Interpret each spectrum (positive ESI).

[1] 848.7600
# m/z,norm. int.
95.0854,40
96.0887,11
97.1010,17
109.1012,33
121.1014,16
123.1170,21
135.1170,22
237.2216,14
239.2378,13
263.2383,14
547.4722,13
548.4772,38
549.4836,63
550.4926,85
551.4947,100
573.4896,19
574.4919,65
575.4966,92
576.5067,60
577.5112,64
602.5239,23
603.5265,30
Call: Composition C53H100NO6+; not identified further. What was isolated is the M+2 isotope of that ion. Eluted at 1629 s.

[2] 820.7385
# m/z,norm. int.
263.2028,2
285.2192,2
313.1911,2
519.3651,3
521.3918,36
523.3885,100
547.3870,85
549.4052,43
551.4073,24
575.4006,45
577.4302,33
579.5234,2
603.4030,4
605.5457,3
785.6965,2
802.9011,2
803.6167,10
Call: Tentative composition C51H98NO6+. This scan alone may not settle the call. Much of the strong signal is not assigned to this ion. Eluted at 1634 s.

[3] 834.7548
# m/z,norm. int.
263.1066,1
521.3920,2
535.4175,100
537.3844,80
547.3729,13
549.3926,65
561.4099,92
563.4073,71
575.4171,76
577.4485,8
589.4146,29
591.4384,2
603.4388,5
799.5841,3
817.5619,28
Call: Composition C52H100NO6+; not identified further. This scan alone may not settle the call. Much of the strong signal is not assigned to this ion. Eluted at 1634 s.

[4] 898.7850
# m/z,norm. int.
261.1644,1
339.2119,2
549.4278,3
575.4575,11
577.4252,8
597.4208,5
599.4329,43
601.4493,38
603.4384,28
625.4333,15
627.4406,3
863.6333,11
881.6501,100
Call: Tentative composition C57H104NO6+. Much of the strong signal is not assigned to this ion. Eluted at 1638 s.

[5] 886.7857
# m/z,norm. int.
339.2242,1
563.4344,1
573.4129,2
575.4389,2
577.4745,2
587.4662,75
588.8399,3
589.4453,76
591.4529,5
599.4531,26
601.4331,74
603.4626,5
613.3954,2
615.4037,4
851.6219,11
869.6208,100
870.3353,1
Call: Tentative composition C56H104NO6+. Much of the strong signal is not assigned to this ion. Eluted at 1638 s.

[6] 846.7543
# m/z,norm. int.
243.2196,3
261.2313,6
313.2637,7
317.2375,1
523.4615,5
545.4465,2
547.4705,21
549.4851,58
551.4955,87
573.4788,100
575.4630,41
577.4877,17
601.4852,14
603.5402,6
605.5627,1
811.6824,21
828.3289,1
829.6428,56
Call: Composition C53H100NO6+; not identified further. Eluted at 1636 s.

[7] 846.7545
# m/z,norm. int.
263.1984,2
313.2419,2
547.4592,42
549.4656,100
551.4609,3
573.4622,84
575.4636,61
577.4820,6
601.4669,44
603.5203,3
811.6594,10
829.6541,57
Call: Tentative composition C53H100NO6+. This scan alone may not settle the call. Much of the strong signal is not assigned to this ion. Eluted at 1627 s.

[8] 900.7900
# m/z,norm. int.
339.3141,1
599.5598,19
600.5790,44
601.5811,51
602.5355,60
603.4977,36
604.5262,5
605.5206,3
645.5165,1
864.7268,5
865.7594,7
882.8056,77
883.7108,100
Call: Tentative composition C57H104NO6+. What was isolated is the M+2 isotope of that ion. Eluted at 1625 s.

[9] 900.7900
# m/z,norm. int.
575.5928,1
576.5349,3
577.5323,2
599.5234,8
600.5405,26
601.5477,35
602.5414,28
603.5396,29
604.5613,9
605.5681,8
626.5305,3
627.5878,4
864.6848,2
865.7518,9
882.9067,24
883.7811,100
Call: Tentative composition C57H104NO6+. What was isolated is the M+2 isotope of that ion. Eluted at 1633 s.

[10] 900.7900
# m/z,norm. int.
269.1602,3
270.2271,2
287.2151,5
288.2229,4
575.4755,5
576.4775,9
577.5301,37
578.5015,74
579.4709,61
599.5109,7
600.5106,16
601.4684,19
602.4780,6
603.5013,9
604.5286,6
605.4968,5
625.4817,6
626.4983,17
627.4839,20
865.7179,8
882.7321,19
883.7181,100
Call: Tentative composition C57H104NO6+. What was isolated is the M+2 isotope of that ion. Eluted at 1643 s.

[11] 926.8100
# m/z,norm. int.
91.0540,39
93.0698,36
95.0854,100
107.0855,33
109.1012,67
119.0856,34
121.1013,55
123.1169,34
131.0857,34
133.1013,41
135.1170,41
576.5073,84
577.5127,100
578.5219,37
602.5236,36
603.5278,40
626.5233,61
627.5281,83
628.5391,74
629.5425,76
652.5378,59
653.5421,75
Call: Tentative composition C59H106NO6+. What was isolated is the M+2 isotope of that ion. Eluted at 1638 s.

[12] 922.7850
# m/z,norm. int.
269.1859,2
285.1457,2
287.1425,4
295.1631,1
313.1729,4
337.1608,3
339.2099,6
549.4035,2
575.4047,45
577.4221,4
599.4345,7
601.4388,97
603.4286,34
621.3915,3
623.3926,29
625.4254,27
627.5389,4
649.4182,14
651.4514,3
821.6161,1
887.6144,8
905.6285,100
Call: Tentative composition C59H104NO6+. Much of the strong signal is not assigned to this ion. Eluted at 1625 s.

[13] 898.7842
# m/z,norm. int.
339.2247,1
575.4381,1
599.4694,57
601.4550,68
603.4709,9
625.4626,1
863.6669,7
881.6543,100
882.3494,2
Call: Composition C57H104NO6+; not identified further. This scan alone may not settle the call. Much of the strong signal is not assigned to this ion. Eluted at 1629 s.

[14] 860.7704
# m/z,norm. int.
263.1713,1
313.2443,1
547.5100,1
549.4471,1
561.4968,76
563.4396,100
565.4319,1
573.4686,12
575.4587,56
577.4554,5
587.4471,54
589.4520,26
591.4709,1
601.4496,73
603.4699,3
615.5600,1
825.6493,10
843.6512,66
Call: Tentative composition C54H102NO6+. Much of the strong signal is not assigned to this ion. Eluted at 1636 s.

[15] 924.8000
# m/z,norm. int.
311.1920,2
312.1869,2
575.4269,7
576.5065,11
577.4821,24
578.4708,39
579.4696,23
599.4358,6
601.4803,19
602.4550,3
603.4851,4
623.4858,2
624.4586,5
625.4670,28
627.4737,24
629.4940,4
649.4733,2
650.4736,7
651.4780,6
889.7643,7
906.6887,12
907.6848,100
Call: Tentative composition C59H106NO6+. This scan alone may not settle the call. Eluted at 1632 s.

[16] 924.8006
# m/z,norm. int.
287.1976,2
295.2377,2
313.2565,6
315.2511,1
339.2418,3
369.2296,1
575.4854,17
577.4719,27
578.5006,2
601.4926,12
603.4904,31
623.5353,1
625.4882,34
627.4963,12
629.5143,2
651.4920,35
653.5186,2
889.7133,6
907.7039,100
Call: Tentative composition C59H106NO6+. Much of the strong signal is not assigned to this ion. Eluted at 1640 s.

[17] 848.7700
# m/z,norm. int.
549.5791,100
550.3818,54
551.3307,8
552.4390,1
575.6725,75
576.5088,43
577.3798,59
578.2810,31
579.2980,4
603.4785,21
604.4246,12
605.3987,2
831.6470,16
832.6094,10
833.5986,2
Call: Tentative composition C53H102NO6+. Eluted at 1644 s.

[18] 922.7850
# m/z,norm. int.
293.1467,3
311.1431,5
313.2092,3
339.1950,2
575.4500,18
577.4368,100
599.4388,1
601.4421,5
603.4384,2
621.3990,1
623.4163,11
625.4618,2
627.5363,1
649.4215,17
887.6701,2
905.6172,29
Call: Tentative composition C59H104NO6+. Eluted at 1634 s.

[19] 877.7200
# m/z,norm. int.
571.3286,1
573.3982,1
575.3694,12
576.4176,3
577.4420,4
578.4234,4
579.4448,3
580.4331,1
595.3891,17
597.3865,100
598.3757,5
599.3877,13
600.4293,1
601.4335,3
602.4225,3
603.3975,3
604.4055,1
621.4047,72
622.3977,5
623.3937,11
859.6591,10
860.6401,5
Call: Tentative composition C55H96NaO6+. What was isolated is the M+2 isotope of that ion. Eluted at 1629 s.

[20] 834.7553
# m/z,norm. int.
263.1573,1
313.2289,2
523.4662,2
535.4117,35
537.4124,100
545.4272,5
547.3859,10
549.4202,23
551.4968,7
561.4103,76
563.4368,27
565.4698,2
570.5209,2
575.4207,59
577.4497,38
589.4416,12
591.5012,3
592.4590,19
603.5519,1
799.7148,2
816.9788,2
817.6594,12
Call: Tentative composition C52H100NO6+. Much of the strong signal is not assigned to this ion. Eluted at 1643 s.

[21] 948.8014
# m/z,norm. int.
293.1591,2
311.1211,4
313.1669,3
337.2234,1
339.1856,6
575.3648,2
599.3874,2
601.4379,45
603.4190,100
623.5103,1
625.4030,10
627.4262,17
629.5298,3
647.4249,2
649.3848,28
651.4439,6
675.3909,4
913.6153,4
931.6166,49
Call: Tentative composition C61H106NO6+. Much of the strong signal is not assigned to this ion. Eluted at 1632 s.

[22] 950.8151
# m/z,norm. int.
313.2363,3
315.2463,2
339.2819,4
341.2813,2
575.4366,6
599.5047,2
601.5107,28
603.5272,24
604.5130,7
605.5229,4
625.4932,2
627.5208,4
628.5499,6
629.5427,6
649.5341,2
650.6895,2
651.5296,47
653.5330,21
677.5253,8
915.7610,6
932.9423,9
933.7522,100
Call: Tentative composition C61H108NO6+. Eluted at 1641 s.

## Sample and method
Instrument: LTQ Velos ETD
Method: LC-MS/MS lipidomics positive mode
Run type: pooled QC
Dataset: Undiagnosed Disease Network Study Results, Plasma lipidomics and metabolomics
